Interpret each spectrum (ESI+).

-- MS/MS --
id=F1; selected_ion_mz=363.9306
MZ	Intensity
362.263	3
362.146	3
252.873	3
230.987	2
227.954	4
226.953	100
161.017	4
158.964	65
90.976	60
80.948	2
Likely inorganic or metal-containing ion. Eluted at 627 s.

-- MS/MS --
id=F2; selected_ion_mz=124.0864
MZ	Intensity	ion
124.087	100	precursor
107.058	1
105.959	1
83.060	3	C4H7N2+ loss of C2H3N
Composition C6H10N3+; not identified further. A better scan would help confirm this. Eluted at 630 s.

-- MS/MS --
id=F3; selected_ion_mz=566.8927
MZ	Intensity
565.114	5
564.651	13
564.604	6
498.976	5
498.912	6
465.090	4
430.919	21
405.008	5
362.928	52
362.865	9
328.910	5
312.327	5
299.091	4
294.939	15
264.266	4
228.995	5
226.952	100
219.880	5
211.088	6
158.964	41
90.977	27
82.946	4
Likely inorganic or metal-containing ion. Eluted at 631 s.

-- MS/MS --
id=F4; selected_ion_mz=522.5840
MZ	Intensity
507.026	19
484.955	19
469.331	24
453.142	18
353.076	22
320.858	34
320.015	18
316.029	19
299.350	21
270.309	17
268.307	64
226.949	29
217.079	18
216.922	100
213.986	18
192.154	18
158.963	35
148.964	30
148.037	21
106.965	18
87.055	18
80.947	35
No confident formula. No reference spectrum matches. Eluted at 623 s.

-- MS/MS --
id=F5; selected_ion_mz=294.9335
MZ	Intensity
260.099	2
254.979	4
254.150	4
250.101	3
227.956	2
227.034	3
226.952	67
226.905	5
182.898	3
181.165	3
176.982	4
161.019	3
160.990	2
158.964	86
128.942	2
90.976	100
Likely inorganic or metal-containing ion. Eluted at 627 s.

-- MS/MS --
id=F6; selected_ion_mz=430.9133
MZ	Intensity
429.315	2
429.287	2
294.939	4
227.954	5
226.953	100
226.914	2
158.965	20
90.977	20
Likely inorganic or metal-containing ion. Eluted at 627 s.

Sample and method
Mass spectrometer: impact
Study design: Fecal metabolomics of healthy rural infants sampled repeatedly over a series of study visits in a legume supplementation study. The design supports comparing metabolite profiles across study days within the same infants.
This injection: method: C18 reverse phase, ESI positive, Maxis Impact HD; run type: blank
Title: Malawi Legume Study
Keywords: Stool, metabolomics
